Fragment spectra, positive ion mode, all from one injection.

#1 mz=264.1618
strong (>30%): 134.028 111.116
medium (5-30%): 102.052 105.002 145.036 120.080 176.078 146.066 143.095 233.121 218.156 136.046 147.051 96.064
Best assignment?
Formula: undetermined. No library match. Elutes at 185 s.

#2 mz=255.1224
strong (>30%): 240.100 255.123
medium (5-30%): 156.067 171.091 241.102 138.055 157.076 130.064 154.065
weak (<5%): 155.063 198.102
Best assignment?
Fragments with one fitting formula: 157.076 C10H9N2+. Formula: undetermined. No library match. Elutes at 194 s.

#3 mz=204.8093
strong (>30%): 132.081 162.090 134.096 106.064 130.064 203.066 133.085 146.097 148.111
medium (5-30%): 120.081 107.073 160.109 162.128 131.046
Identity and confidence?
Formula: undetermined. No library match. Elutes at 198 s.

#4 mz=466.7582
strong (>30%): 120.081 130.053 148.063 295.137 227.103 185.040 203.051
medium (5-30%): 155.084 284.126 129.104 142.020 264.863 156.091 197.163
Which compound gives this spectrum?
Fragments with one fitting formula: 120.081 C8H10N+. Possible markers: 120.081 (phenylalanine immonium). Formula: undetermined. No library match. Elutes at 199 s.

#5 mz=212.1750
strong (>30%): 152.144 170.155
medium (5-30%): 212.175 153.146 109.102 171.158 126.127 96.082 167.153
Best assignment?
Ion C11H22N3O+, likely [M+H]+ of C11H21N3O; structure open. Confidence 0.74. Elutes at 200 s.
Fragment ions: 212.175 = C11H22N3O+ precursor | 170.155 = C10H20NO+ (loss of CH2N2) | 152.144 = C10H18N+ (loss of CH4N2O) | 109.102 = C8H13+ (loss of C3H9N3O) | 96.082 = C6H10N+ (loss of C5H12N2O)
Candidates for C11H21N3O [M+H]+, with the chance of each: 6-epi-monanchorin, CCCCCC1OC2CCC1NC(=N)N2, p=41% | 5-pentyl-9-oxa-2,4-diazabicyclo[4.2.1]non-2-en-3-amine, CCCCCC1N=C(N)NC2CCC1O2, p=13% | not listed, p=46%

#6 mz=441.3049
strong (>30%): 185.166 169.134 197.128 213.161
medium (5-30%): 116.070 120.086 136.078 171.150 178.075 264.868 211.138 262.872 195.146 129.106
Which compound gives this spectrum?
Fragments with one fitting formula: 169.134 C9H17N2O+, 116.070 C5H10NO2+. Formula: undetermined. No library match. Elutes at 201 s.

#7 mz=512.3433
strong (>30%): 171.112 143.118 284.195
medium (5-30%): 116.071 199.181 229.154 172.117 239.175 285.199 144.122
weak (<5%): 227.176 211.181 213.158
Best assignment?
Ion C25H46N5O6+, likely [M+H]+ of C25H45N5O6; structure open. Confidence 0.87. Elutes at 203 s.
Fragment ions: 239.175 = C13H23N2O2+ | 229.154 = C11H21N2O3+ | 227.176 = C12H23N2O2+ | 211.181 = C12H23N2O+ | 199.181 = C11H23N2O+ | 171.112 = C8H15N2O2+ | 143.118 = C7H15N2O+ | 116.071 = C5H10NO2+

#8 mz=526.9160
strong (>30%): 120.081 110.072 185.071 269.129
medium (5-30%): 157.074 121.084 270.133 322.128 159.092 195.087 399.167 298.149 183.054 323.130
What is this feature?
Fragments with one fitting formula: 159.092 C10H11N2+, 120.081 C8H10N+, 110.072 C5H8N3+. Possible markers: 120.081 (phenylalanine immonium), 110.072 (histidine immonium). Formula: undetermined. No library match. Elutes at 208 s.

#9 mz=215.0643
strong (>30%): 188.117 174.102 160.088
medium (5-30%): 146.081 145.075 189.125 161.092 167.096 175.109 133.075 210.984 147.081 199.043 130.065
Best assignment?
Fragments with one fitting formula: 146.081 C6H12NO3+, 130.065 C9H8N+. Formula: undetermined. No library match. Elutes at 214 s.

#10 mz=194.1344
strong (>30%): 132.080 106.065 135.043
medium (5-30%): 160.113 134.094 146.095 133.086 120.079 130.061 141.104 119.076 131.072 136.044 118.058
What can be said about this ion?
Formula: undetermined. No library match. Elutes at 214 s.

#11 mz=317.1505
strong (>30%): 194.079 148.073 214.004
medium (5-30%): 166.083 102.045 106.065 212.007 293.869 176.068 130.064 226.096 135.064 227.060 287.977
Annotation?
Ion formula C17H21N2O4+; adduct and structure open. A better scan would help confirm this. Some main peaks are unassigned, so the spectrum may be mixed. Elutes at 218 s.

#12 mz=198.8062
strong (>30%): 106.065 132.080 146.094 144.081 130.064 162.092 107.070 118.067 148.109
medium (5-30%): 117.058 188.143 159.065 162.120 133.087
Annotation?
Formula: undetermined. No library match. Elutes at 220 s.

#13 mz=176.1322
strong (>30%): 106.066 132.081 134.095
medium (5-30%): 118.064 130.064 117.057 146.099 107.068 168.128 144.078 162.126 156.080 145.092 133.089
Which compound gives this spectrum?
Mass differences fit C3H9N to 117.057. Fragments with one fitting formula: 132.081 C9H10N+, 106.066 C7H8N+. Formula: undetermined. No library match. Elutes at 223 s.

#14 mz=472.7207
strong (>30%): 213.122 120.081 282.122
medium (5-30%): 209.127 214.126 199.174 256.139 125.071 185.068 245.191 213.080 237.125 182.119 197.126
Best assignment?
Fragments with one fitting formula: 125.071 C6H9N2O+, 120.081 C8H10N+. Possible markers: 120.081 (phenylalanine immonium). Formula: undetermined. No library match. Elutes at 226 s.

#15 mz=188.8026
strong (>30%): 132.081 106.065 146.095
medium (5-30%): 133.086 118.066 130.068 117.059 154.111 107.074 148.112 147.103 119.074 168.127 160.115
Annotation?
Formula: undetermined. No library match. Elutes at 228 s.

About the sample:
Organism listed for the study: Coral
MS platform: Q Exactive
Study: Coral Organelles
